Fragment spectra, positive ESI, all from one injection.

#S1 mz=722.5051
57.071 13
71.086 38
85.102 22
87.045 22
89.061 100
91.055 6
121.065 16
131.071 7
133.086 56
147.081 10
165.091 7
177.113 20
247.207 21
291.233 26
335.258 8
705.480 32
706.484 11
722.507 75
Tentatively CCCCCCCCCc1ccc(OCCOCCOCCOCCOCCOCCOCCOCCOCCOCCOCCO)cc1 or a related isomer (C37H68O12, [M+NH4]+). Class: Phenol ethers. Eluted at 187 s.
Peaks:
- 57.071 = C4H9+
- 71.086 = C5H11+
- 85.102 = C6H13+
- 87.045 = C4H7O2+
- 89.061 = C4H9O2+
- 91.055 = C7H7+
- 121.065 = C8H9O+
- 131.071 = C6H11O3+
- 133.086 = C6H13O3+
- 147.081 = C10H11O+
- 165.091 = C10H13O2+
- 177.113 = C8H17O4+
- 247.207 = C17H27O+
- 291.233 = C19H31O2+
- 335.258 = C21H35O3+
- 705.480 = C37H69O12+ loss of NH3
- 722.507 = C37H72NO12+ (precursor)
Structure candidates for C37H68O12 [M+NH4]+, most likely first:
- CCCCCCCCCc1ccc(OCCOCCOCCOCCOCCOCCOCCOCCOCCOCCOCCO)cc1 (0.37)
- CCCCCCC(C)(C)c1ccc(OCCOCCOCCOCCOCCOCCOCCOCCOCCOCCOCCO)cc1 (0.11)
- CCC(C)CCC(CC)c1ccc(OCCOCCOCCOCCOCCOCCOCCOCCOCCOCCOCCO)cc1 (0.06)
- other (0.46)

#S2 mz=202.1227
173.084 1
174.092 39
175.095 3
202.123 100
[M+H]+ of C13H15NO; best candidate, uncertain: 6-ethoxy-2,4-dimethylquinoline, CCOc1ccc2nc(C)cc(C)c2c1. Class: Quinolines and derivatives. Eluted at 187 s.
Peaks:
- 174.092 = C11H12NO+ loss of C2H4
- 202.123 = C13H16NO+ (precursor)
Structure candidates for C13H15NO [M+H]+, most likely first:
- 6-ethoxy-2,4-dimethylquinoline, CCOc1ccc2nc(C)cc(C)c2c1 (0.67)
- other (0.33)

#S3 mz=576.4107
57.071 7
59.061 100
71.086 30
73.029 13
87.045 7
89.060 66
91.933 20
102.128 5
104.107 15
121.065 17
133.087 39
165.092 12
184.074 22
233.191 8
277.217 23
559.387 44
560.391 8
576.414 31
Ion formula C30H58NO9+; adduct and structure open. Eluted at 182 s.
Peaks:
- 57.071 = C4H9+
- 71.086 = C5H11+
- 73.029 = C3H5O2+
- 87.045 = C4H7O2+
- 89.060 = C4H9O2+
- 121.065 = C8H9O+
- 133.087 = C6H13O3+
- 165.092 = C10H13O2+
- 233.191 = C16H25O+
- 277.217 = C18H29O2+
- 559.387 = C30H55O9+ loss of NH3
- 576.414 = C30H58NO9+ (precursor)

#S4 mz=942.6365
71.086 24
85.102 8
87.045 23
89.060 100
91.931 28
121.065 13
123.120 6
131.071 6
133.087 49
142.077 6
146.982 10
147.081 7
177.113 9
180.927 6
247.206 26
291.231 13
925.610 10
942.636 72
Tentatively CCCCCCCCCc1ccc(OCCOCCOCCOCCOCCOCCOCCOCCOCCOCCOCCOCCOCCOCCOCCOCCO)cc1 or a related isomer (C47H88O17, [M+NH4]+). Eluted at 181 s.
Peaks:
- 71.086 = C5H11+
- 85.102 = C6H13+
- 87.045 = C4H7O2+
- 89.060 = C4H9O2+
- 121.065 = C8H9O+
- 131.071 = C6H11O3+
- 133.087 = C6H13O3+
- 147.081 = C10H11O+
- 177.113 = C8H17O4+
- 247.206 = C17H27O+
- 925.610 = C47H89O17+ loss of NH3
- 942.636 = C47H92NO17+ (precursor)
Structure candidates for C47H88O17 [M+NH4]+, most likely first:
- CCCCCCCCCc1ccc(OCCOCCOCCOCCOCCOCCOCCOCCOCCOCCOCCOCCOCCOCCOCCOCCO)cc1 (0.37)
- CCCCCCC(C)(C)c1ccc(OCCOCCOCCOCCOCCOCCOCCOCCOCCOCCOCCOCCOCCOCCOCCOCCO)cc1 (0.07)
- CCCCCC(C)(CC)c1ccc(OCCOCCOCCOCCOCCOCCOCCOCCOCCOCCOCCOCCOCCOCCOCCOCCO)cc1 (0.06)
- CCCC(C)(CC(C)C)c1ccc(OCCOCCOCCOCCOCCOCCOCCOCCOCCOCCOCCOCCOCCOCCOCCOCCO)cc1 (0.06)
- other (0.44)

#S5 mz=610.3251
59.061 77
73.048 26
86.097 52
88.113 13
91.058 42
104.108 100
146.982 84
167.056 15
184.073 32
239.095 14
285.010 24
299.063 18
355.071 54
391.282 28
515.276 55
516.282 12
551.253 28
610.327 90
Precursor loses C3H9N to 551.253. Small ions: 104.108 C5H14NO+, 88.113 C5H14N+, 86.097 C5H12N+, 59.061 C2H7N2+. Possible markers: 104.108 (choline). No confident formula. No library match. Eluted at 183 s.

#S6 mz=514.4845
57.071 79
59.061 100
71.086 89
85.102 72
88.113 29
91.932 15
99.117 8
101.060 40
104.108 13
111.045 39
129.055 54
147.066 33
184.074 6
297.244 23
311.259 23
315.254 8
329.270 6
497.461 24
Ion formula C31H64NO4+; adduct and structure open. Class: Fatty Acyls. Eluted at 193 s.
Peaks:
- 57.071 = C4H9+
- 71.086 = C5H11+
- 85.102 = C6H13+
- 99.117 = C7H15+
- 101.060 = C5H9O2+
- 111.045 = C6H7O2+
- 129.055 = C6H9O3+
- 147.066 = C6H11O4+
- 315.254 = C18H35O4+
- 329.270 = C19H37O4+
- 497.461 = C31H61O4+ loss of NH3

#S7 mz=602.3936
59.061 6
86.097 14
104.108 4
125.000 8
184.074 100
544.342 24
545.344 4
Small ions: 86.097 C5H12N+, 59.061 C2H7N2+. No confident formula. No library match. Eluted at 180 s.

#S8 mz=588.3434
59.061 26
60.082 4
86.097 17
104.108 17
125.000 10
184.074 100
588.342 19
Small ions: 104.108 C5H14NO+, 86.097 C5H12N+, 59.061 C2H7N2+. Possible markers: 104.108 (choline). No confident formula. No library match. Eluted at 176 s.

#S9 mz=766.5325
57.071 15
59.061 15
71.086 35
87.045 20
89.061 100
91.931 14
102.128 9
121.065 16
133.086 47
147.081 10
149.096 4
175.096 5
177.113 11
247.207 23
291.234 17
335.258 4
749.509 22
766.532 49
Tentatively CCCCCCCCCc1ccc(OCCOCCOCCOCCOCCOCCOCCOCCOCCOCCOCCOCCO)cc1 or a related isomer (C39H72O13, [M+NH4]+). Class: Phenol ethers. Eluted at 176 s.
Peaks:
- 57.071 = C4H9+
- 71.086 = C5H11+
- 87.045 = C4H7O2+
- 89.061 = C4H9O2+
- 121.065 = C8H9O+
- 133.086 = C6H13O3+
- 147.081 = C10H11O+
- 149.096 = C10H13O+
- 175.096 = C8H15O4+
- 177.113 = C8H17O4+
- 247.207 = C17H27O+
- 291.234 = C19H31O2+
- 749.509 = C39H73O13+ loss of NH3
- 766.532 = C39H76NO13+ (precursor)
Structure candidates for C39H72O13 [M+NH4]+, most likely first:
- CCCCCCCCCc1ccc(OCCOCCOCCOCCOCCOCCOCCOCCOCCOCCOCCOCCO)cc1 (0.34)
- CCCCCCC(C)(C)c1ccc(OCCOCCOCCOCCOCCOCCOCCOCCOCCOCCOCCOCCO)cc1 (0.10)
- CCC(C)CCC(CC)c1ccc(OCCOCCOCCOCCOCCOCCOCCOCCOCCOCCOCCOCCO)cc1 (0.06)
- CCCCC(CCCC)c1ccc(OCCOCCOCCOCCOCCOCCOCCOCCOCCOCCOCCOCCO)cc1 (0.03)
- other (0.47)

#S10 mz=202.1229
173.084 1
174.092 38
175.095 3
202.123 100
[M+H]+ of C13H15NO; best candidate, uncertain: 6-ethoxy-2,4-dimethylquinoline, CCOc1ccc2nc(C)cc(C)c2c1. Class: Quinolines and derivatives. Eluted at 177 s.
Peaks:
- 174.092 = C11H12NO+ loss of C2H4
- 202.123 = C13H16NO+ (precursor)
Structure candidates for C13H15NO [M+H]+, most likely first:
- 6-ethoxy-2,4-dimethylquinoline, CCOc1ccc2nc(C)cc(C)c2c1 (0.67)
- other (0.33)

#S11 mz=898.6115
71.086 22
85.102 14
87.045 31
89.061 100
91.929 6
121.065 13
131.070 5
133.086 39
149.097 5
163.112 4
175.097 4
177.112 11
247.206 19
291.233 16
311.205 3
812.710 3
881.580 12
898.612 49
Tentatively CCCCCCCCCc1ccc(OCCOCCOCCOCCOCCOCCOCCOCCOCCOCCOCCOCCOCCOCCOCCO)cc1 or a related isomer (C45H84O16, [M+NH4]+). Class: Phenol ethers. Eluted at 172 s.
Peaks:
- 71.086 = C5H11+
- 85.102 = C6H13+
- 87.045 = C4H7O2+
- 89.061 = C4H9O2+
- 121.065 = C8H9O+
- 131.070 = C6H11O3+
- 133.086 = C6H13O3+
- 149.097 = C10H13O+
- 177.112 = C8H17O4+
- 247.206 = C17H27O+
- 291.233 = C19H31O2+
- 898.612 = C45H88NO16+ (precursor)
Structure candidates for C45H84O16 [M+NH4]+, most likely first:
- CCCCCCCCCc1ccc(OCCOCCOCCOCCOCCOCCOCCOCCOCCOCCOCCOCCOCCOCCOCCO)cc1 (0.38)
- CCCCCCCCCc1ccccc1OCCOCCOCCOCCOCCOCCOCCOCCOCCOCCOCCOCCOCCOCCOCCO (0.06)
- CCC(C)CCC(CC)c1ccc(OCCOCCOCCOCCOCCOCCOCCOCCOCCOCCOCCOCCOCCOCCOCCO)cc1 (0.04)
- CCCCCCC(C)(C)c1ccc(OCCOCCOCCOCCOCCOCCOCCOCCOCCOCCOCCOCCOCCOCCOCCO)cc1 (0.04)
- CCCCCC(C)(CC)c1ccc(OCCOCCOCCOCCOCCOCCOCCOCCOCCOCCOCCOCCOCCOCCOCCO)cc1 (0.03)
- other (0.45)

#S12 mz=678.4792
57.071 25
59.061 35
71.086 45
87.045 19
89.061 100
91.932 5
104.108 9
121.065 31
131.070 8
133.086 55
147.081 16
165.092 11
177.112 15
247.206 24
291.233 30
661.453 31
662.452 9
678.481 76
Tentatively CC(C)CCCCCCc1ccc(OCCOCCOCCOCCOCCOCCOCCOCCOCCOCCO)cc1 or a related isomer (C35H64O11, [M+NH4]+). Class: Phenol ethers. Eluted at 181 s.
Peaks:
- 57.071 = C4H9+
- 71.086 = C5H11+
- 87.045 = C4H7O2+
- 89.061 = C4H9O2+
- 121.065 = C8H9O+
- 131.070 = C6H11O3+
- 133.086 = C6H13O3+
- 147.081 = C10H11O+
- 165.092 = C10H13O2+
- 177.112 = C8H17O4+
- 247.206 = C17H27O+
- 291.233 = C19H31O2+
- 661.453 = C35H65O11+ loss of NH3
- 662.452 = C34H64NO11+ loss of CH4
- 678.481 = C35H68NO11+ (precursor)
Structure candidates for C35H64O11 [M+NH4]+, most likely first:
- CCCCCCCCCc1ccc(OCCOCCOCCOCCOCCOCCOCCOCCOCCOCCO)cc1 (0.29)
- CCCCCCC(C)(C)c1ccc(OCCOCCOCCOCCOCCOCCOCCOCCOCCOCCO)cc1 (0.14)
- CC(C)C(C)CC(C)(C)c1ccc(OCCOCCOCCOCCOCCOCCOCCOCCOCCOCCO)cc1 (0.06)
- CC(C)CCCCCCc1ccc(OCCOCCOCCOCCOCCOCCOCCOCCOCCOCCO)cc1 (0.03)
- other (0.48)

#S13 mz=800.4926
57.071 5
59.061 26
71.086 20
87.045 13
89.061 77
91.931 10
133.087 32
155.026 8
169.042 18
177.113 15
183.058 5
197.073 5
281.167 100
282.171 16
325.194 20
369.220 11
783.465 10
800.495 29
Small ions: 89.061 C4H9O2+, 87.045 C4H7O2+, 71.086 C5H11+, 59.061 C2H7N2+, 57.071 C4H9+. Possible markers: 89.061 (polyethylene glycol unit). No confident formula. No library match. Eluted at 190 s.

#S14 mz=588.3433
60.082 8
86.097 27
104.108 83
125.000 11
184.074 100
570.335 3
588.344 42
Small ions: 104.108 C5H14NO+, 86.097 C5H12N+, 60.082 C3H10N+. Possible markers: 104.108 (choline). No confident formula. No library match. Eluted at 195 s.

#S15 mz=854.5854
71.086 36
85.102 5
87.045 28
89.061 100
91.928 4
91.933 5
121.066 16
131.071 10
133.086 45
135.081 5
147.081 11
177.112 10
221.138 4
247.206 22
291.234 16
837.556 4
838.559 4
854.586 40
Tentatively CCCCCCCCCc1ccc(OCCOCCOCCOCCOCCOCCOCCOCCOCCOCCOCCOCCOCCOCCO)cc1 or a related isomer (C43H80O15, [M+NH4]+). Eluted at 173 s.
Peaks:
- 71.086 = C5H11+
- 85.102 = C6H13+
- 87.045 = C4H7O2+
- 89.061 = C4H9O2+
- 121.066 = C8H9O+
- 131.071 = C6H11O3+
- 133.086 = C6H13O3+
- 135.081 = C9H11O+
- 147.081 = C10H11O+
- 177.112 = C8H17O4+
- 247.206 = C17H27O+
- 291.234 = C19H31O2+
- 854.586 = C43H84NO15+ (precursor)
Structure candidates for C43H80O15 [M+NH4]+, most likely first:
- CCCCCCCCCc1ccc(OCCOCCOCCOCCOCCOCCOCCOCCOCCOCCOCCOCCOCCOCCO)cc1 (0.33)
- CCC(C)CCC(CC)c1ccc(OCCOCCOCCOCCOCCOCCOCCOCCOCCOCCOCCOCCOCCOCCO)cc1 (0.06)
- CCCCCCC(C)(C)c1ccc(OCCOCCOCCOCCOCCOCCOCCOCCOCCOCCOCCOCCOCCOCCO)cc1 (0.04)
- other (0.57)

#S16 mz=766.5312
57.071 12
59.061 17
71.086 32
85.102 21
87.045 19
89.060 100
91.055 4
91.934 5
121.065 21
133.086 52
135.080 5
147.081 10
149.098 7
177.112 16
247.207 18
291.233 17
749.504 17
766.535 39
Tentatively CCCCCCCCCc1ccc(OCCOCCOCCOCCOCCOCCOCCOCCOCCOCCOCCOCCO)cc1 or a related isomer (C39H72O13, [M+NH4]+). Class: Phenol ethers. Eluted at 195 s.
Peaks:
- 57.071 = C4H9+
- 71.086 = C5H11+
- 85.102 = C6H13+
- 87.045 = C4H7O2+
- 89.060 = C4H9O2+
- 91.055 = C7H7+
- 121.065 = C8H9O+
- 133.086 = C6H13O3+
- 135.080 = C9H11O+
- 147.081 = C10H11O+
- 149.098 = C10H13O+
- 177.112 = C8H17O4+
- 247.207 = C17H27O+
- 291.233 = C19H31O2+
- 766.535 = C39H76NO13+ (precursor)
Structure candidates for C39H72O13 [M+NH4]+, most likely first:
- CCCCCCCCCc1ccc(OCCOCCOCCOCCOCCOCCOCCOCCOCCOCCOCCOCCO)cc1 (0.34)
- CCCCCCC(C)(C)c1ccc(OCCOCCOCCOCCOCCOCCOCCOCCOCCOCCOCCOCCO)cc1 (0.10)
- CCC(C)CCC(CC)c1ccc(OCCOCCOCCOCCOCCOCCOCCOCCOCCOCCOCCOCCO)cc1 (0.06)
- CCCCC(CCCC)c1ccc(OCCOCCOCCOCCOCCOCCOCCOCCOCCOCCOCCOCCO)cc1 (0.03)
- other (0.47)

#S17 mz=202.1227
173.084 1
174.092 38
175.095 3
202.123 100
[M+H]+ of C13H15NO; best candidate, uncertain: 6-ethoxy-2,4-dimethylquinoline, CCOc1ccc2nc(C)cc(C)c2c1. Class: Quinolines and derivatives. Eluted at 197 s.
Peaks:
- 174.092 = C11H12NO+ loss of C2H4
- 202.123 = C13H16NO+ (precursor)
Structure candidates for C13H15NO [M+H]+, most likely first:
- 6-ethoxy-2,4-dimethylquinoline, CCOc1ccc2nc(C)cc(C)c2c1 (0.67)
- other (0.33)

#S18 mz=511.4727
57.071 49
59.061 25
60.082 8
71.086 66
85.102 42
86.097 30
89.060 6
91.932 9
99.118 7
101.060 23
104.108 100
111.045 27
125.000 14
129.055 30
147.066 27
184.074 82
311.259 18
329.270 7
Small ions: 104.108 C5H14NO+, 99.118 C7H15+, 89.060 C4H9O2+, 86.097 C5H12N+, 85.102 C6H13+, 71.086 C5H11+, 60.082 C3H10N+, 59.061 C2H7N2+, 57.071 C4H9+. Possible markers: 104.108 (choline). No confident formula. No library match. Eluted at 188 s.

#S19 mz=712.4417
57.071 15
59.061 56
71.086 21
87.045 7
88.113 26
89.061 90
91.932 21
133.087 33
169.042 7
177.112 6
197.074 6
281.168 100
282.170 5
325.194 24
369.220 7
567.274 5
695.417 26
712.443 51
Precursor loses NH3 to 695.417. Small ions: 89.061 C4H9O2+, 88.113 C5H14N+, 87.045 C4H7O2+, 71.086 C5H11+, 59.061 C2H7N2+, 57.071 C4H9+. Possible markers: 89.061 (polyethylene glycol unit). Formula candidates: C36H62N3O11+, score 0.20. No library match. Eluted at 194 s.

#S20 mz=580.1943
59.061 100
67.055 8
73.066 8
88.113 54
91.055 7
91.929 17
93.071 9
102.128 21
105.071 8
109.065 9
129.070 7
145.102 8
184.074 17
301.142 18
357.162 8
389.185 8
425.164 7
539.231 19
Small ions: 145.102 C11H13+, 129.070 C10H9+, 105.071 C8H9+, 102.128 C6H16N+, 93.071 C7H9+, 91.055 C7H7+, 88.113 C5H14N+, 67.055 C5H7+, 59.061 C2H7N2+. No confident formula. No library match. Eluted at 176 s.

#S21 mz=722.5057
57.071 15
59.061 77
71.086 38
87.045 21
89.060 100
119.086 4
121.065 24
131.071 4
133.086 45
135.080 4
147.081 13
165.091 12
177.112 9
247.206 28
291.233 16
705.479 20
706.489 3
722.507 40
Tentatively CCCCCCCCCc1ccc(OCCOCCOCCOCCOCCOCCOCCOCCOCCOCCOCCO)cc1 or a related isomer (C37H68O12, [M+NH4]+). Class: Phenol ethers. Eluted at 178 s.
Peaks:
- 57.071 = C4H9+
- 71.086 = C5H11+
- 87.045 = C4H7O2+
- 89.060 = C4H9O2+
- 121.065 = C8H9O+
- 133.086 = C6H13O3+
- 147.081 = C10H11O+
- 165.091 = C10H13O2+
- 177.112 = C8H17O4+
- 247.206 = C17H27O+
- 291.233 = C19H31O2+
- 705.479 = C37H69O12+ loss of NH3
- 722.507 = C37H72NO12+ (precursor)
Structure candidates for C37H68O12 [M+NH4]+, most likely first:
- CCCCCCCCCc1ccc(OCCOCCOCCOCCOCCOCCOCCOCCOCCOCCOCCO)cc1 (0.35)
- CCCCCCC(C)(C)c1ccc(OCCOCCOCCOCCOCCOCCOCCOCCOCCOCCOCCO)cc1 (0.11)
- CCC(C)CCC(CC)c1ccc(OCCOCCOCCOCCOCCOCCOCCOCCOCCOCCOCCO)cc1 (0.07)
- other (0.47)

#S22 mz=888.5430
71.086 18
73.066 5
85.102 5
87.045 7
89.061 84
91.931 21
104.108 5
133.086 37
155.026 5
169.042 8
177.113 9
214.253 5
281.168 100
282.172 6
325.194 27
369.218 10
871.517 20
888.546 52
Precursor loses NH3 to 871.517. Small ions: 89.061 C4H9O2+, 87.045 C4H7O2+, 85.102 C6H13+, 71.086 C5H11+. Possible markers: 89.061 (polyethylene glycol unit). No confident formula. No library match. Eluted at 196 s.

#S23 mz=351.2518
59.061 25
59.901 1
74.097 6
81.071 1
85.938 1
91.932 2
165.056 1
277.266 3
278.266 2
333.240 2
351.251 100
Tentative composition C19H36NaO4+. Another ion of the same compound would help confirm this. Eluted at 172 s.

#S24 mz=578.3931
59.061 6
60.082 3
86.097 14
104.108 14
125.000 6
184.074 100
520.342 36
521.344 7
Small ions: 104.108 C5H14NO+, 86.097 C5H12N+, 59.061 C2H7N2+. No confident formula. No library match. Eluted at 191 s.

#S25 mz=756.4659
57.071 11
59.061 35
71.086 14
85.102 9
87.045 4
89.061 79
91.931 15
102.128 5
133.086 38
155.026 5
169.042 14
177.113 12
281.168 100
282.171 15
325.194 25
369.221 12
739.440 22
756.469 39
Precursor loses NH3 to 739.440. Small ions: 102.128 C6H16N+, 89.061 C4H9O2+, 85.102 C6H13+, 71.086 C5H11+, 59.061 C2H7N2+, 57.071 C4H9+. Possible markers: 89.061 (polyethylene glycol unit). Formula candidates: C38H66N3O12+, score 0.44. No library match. Eluted at 192 s.

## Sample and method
Source: Homo sapiens
Mass spectrometer: Q-Exactive
Preparation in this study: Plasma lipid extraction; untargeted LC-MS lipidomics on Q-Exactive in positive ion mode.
Run details: method: positive mode LC-MS, Q-Exactive; clinical group: early-stage lung cancer; material: plasma
Study: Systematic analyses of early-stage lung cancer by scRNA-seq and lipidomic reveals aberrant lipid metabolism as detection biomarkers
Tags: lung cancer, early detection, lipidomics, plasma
